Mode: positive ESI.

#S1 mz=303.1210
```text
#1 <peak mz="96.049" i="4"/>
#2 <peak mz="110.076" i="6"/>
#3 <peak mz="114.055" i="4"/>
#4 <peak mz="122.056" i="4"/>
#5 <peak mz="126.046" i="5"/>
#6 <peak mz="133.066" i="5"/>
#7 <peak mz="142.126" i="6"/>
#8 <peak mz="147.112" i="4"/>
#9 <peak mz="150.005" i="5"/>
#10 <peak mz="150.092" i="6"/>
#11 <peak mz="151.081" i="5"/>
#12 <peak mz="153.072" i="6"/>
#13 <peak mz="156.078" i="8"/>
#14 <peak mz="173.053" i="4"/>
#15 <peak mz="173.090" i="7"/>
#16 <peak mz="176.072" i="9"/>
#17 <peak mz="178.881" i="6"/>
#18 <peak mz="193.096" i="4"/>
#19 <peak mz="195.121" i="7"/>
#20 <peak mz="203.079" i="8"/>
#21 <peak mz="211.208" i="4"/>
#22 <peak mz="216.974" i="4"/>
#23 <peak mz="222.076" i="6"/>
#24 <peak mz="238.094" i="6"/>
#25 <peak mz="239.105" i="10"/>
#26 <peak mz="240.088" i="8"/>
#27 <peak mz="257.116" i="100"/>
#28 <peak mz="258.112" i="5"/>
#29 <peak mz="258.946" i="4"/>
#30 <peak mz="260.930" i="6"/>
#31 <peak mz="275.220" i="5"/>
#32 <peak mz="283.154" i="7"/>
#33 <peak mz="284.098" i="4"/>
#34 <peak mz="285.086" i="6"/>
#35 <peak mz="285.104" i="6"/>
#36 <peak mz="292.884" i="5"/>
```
Best ion formula, uncertain: C15H20NaO5+. A better scan would help confirm this. Retention time: 0.6 min.
Peak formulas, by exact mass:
257.116 = C14H18NaO3+ (CH2O2 lost)
239.105 = C14H16NaO2+ (CH2O2 + H2O lost)
133.066 = C9H9O+

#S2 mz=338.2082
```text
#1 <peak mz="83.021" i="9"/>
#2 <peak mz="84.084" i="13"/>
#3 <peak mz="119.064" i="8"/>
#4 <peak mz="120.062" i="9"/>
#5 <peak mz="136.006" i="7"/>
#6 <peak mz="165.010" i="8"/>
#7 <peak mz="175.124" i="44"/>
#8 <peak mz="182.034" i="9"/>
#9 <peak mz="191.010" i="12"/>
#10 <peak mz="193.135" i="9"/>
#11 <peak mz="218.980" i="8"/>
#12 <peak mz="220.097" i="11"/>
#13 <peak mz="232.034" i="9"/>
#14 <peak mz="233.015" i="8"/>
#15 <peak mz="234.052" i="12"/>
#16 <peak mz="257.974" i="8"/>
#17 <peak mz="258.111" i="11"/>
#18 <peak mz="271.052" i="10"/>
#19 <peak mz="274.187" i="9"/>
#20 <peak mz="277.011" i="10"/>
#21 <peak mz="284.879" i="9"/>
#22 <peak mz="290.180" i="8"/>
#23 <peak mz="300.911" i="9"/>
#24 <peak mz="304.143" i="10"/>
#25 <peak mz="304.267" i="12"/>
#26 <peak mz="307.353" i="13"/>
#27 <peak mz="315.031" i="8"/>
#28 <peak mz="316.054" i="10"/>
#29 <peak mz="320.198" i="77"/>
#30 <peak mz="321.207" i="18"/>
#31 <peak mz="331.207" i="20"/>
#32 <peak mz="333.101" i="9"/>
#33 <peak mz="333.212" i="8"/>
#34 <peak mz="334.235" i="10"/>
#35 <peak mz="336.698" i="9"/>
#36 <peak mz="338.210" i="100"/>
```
Best ion formula, uncertain: C20H29NNaO2+. This ion alone may not settle the call. Retention time: 2.6 min.

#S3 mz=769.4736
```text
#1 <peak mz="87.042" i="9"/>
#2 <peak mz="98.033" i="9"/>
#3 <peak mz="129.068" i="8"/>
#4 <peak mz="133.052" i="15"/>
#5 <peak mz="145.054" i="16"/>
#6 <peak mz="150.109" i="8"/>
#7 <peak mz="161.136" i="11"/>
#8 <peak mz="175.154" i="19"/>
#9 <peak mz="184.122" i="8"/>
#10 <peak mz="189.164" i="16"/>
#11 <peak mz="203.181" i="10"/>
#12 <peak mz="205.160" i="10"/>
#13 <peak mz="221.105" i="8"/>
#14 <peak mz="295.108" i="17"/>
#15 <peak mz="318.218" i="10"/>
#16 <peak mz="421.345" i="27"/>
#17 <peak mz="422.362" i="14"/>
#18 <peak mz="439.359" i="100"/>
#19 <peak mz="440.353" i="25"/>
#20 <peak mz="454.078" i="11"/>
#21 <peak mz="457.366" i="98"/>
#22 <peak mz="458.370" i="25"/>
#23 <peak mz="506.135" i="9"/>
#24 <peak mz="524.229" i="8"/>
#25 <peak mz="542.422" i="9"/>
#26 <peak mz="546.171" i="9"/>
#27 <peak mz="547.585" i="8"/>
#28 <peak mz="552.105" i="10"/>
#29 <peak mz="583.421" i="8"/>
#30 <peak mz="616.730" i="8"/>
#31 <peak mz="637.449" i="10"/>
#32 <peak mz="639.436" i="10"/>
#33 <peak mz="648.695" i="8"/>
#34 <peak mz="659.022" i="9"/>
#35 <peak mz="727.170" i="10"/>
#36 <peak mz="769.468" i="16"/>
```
Best ion formula, uncertain: C41H69O13+. Retention time: 4.3 min.
Peak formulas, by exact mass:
769.468 = precursor
639.436 = C32H63O12+
583.421 = C33H59O8+
457.366 = C30H49O3+
439.359 = C30H47O2+
421.345 = C30H45O+
205.160 = C14H21O+
189.164 = C14H21+

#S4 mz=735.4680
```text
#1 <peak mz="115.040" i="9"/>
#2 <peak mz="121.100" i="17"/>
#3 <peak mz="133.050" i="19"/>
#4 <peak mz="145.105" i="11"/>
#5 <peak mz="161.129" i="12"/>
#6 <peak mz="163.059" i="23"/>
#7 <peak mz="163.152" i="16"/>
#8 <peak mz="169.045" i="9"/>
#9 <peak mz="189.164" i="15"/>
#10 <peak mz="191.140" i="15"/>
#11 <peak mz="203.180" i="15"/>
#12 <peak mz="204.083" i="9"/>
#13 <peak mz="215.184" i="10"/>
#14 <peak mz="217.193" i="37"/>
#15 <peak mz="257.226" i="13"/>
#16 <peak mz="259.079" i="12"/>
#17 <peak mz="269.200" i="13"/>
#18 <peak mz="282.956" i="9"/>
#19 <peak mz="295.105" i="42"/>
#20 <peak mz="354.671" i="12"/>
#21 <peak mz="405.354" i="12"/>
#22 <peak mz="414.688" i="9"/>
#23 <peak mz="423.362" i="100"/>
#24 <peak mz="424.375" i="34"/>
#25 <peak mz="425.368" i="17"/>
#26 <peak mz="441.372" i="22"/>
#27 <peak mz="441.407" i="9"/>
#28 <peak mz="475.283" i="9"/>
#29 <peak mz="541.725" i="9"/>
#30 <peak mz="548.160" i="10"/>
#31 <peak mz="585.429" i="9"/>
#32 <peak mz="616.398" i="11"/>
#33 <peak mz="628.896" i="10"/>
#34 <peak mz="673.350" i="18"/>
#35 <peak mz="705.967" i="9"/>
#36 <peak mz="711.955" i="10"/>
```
Best ion formula, uncertain: C41H67O11+. A better scan would help confirm this. Retention time: 4.7 min.

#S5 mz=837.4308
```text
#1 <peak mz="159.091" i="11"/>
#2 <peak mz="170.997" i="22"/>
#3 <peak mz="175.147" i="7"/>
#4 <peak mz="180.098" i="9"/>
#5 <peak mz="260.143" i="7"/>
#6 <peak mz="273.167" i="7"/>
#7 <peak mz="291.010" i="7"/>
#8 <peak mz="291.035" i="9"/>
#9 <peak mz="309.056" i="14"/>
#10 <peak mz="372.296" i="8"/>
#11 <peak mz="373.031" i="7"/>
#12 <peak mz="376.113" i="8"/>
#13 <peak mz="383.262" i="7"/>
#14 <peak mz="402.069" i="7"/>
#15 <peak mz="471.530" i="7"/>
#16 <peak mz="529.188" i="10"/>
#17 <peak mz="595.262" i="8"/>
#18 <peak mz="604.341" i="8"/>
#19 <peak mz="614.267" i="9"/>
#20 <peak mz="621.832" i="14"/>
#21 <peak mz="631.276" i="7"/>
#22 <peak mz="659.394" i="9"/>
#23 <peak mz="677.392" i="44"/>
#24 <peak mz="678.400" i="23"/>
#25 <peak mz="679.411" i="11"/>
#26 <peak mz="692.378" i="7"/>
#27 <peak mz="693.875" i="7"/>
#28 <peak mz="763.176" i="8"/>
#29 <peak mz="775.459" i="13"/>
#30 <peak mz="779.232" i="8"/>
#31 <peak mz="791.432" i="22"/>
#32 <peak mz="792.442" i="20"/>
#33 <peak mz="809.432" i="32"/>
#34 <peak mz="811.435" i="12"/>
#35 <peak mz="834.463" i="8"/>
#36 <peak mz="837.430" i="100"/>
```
Neutral losses: CO to 809.432. Small ions: 159.091 C10H11N2+. Often a marker: 159.091 (tryptophan immonium); isomers are possible. Retention time: 4.7 min.

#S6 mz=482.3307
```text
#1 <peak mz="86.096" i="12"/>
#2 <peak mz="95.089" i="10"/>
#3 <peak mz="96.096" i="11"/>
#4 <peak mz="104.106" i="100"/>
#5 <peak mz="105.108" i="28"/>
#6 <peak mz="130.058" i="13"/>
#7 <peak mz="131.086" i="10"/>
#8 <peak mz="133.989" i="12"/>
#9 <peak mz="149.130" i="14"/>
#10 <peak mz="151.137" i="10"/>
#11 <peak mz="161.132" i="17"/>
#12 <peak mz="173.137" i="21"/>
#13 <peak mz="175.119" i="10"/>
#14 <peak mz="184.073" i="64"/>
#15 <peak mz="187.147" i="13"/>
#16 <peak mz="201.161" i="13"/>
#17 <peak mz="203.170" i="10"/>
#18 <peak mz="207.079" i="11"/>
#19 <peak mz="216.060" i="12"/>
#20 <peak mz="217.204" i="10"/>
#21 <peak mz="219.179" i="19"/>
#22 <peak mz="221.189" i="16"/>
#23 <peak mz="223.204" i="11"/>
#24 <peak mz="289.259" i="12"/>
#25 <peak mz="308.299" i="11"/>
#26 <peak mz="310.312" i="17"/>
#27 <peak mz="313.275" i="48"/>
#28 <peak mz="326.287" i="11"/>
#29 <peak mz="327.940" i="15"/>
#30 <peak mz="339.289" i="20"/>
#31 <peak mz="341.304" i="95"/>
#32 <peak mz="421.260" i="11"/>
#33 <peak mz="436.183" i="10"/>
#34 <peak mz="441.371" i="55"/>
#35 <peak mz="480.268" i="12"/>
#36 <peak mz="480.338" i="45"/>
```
Small ions: 161.132 C12H17+, 131.086 C10H11+, 104.106 C5H14NO+, 86.096 C5H12N+. Often a marker: 104.106 (choline); isomers are possible. Ranked ion formulas (unconfirmed): C27H48NO4S+ 0.48. Retention time: 6.6 min.

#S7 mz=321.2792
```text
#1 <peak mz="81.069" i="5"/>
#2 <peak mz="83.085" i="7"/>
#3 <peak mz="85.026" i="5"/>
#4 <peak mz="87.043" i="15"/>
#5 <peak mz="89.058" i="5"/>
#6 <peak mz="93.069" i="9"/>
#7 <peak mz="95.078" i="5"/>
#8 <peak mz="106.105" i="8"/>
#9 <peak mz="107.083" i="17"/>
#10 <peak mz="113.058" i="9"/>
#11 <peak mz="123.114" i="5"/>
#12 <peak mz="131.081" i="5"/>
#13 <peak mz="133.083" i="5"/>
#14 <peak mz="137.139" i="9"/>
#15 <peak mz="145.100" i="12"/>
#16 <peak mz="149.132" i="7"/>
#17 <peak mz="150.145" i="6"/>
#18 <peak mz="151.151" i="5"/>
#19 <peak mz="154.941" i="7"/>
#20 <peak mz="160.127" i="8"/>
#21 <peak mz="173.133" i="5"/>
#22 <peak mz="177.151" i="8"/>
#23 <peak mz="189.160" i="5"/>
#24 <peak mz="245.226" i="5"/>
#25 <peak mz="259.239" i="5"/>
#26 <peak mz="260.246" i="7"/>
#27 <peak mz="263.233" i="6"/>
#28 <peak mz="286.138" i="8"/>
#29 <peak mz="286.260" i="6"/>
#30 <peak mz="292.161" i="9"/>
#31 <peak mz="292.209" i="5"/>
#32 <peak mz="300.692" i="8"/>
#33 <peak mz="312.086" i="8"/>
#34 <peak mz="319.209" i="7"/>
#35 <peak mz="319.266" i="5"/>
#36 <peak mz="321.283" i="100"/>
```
Small ions: 149.132 C11H17+, 83.085 C6H11+. Retention time: 6.7 min.

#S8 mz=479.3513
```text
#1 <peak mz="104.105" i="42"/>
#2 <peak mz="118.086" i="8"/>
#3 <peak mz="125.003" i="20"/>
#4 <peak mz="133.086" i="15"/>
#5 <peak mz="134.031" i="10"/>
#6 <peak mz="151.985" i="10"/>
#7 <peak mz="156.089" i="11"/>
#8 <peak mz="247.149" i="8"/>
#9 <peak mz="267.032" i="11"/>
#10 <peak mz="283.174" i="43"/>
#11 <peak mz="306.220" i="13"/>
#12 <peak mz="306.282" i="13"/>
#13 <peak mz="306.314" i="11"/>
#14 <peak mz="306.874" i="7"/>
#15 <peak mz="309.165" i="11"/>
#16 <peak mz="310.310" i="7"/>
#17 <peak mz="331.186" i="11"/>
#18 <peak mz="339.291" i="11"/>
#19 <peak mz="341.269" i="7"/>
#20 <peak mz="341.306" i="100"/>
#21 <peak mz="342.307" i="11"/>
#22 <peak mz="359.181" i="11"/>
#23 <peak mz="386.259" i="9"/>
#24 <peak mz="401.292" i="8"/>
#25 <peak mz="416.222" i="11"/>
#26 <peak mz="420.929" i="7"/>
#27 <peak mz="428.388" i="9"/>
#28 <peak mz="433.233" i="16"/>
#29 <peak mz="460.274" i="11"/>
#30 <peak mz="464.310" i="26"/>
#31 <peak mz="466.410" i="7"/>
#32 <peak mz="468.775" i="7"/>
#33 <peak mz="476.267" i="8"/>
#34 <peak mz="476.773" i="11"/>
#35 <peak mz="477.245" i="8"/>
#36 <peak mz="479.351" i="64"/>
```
Best ion formula, uncertain: C30H48NaO3+. A better scan would help confirm this. Some main peaks are unassigned, so the spectrum may be mixed. Retention time: 6.7 min.

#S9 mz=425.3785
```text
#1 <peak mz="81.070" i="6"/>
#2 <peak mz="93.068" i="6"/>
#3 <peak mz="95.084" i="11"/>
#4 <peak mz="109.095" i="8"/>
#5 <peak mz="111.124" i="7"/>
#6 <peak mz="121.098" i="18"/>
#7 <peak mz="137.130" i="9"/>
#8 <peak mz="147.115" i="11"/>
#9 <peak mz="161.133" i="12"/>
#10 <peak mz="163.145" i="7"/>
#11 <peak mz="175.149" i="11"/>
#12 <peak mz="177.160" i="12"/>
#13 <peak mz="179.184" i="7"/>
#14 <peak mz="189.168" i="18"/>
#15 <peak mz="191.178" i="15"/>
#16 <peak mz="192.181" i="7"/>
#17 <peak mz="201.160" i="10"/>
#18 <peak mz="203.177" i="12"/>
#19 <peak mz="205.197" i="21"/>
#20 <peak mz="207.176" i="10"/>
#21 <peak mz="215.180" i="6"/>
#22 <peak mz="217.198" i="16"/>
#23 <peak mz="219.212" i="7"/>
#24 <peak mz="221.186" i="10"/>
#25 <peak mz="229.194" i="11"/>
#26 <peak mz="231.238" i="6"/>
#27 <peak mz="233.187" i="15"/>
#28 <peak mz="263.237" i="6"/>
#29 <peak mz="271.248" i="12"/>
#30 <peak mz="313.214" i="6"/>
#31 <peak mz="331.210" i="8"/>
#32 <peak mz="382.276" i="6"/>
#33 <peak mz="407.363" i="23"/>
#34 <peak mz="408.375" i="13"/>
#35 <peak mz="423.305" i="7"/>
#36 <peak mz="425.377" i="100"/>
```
Ion formula C30H49O+; adduct and structure open. Retention time: 7.5 min.

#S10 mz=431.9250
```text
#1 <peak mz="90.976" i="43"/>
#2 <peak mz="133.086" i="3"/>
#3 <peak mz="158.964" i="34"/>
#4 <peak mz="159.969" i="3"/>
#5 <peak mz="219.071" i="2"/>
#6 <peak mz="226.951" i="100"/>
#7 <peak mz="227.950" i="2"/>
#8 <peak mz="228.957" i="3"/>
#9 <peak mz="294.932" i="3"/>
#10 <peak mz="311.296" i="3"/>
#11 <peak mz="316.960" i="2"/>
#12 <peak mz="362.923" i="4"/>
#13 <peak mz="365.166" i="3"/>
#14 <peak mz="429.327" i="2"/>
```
Reads as inorganic or metal-containing ion. Retention time: 10.5 min.

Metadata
Species: Homo sapiens
Mass spectrometer: impact
Study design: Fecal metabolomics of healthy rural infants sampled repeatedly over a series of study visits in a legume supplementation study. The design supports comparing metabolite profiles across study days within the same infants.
Clinical group: healthy
Material: feces
Method: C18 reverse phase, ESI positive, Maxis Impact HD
Time: day 2
Extract: ethanol-water (9:1)
Title: Malawi Legume Study
Keywords: Stool, metabolomics
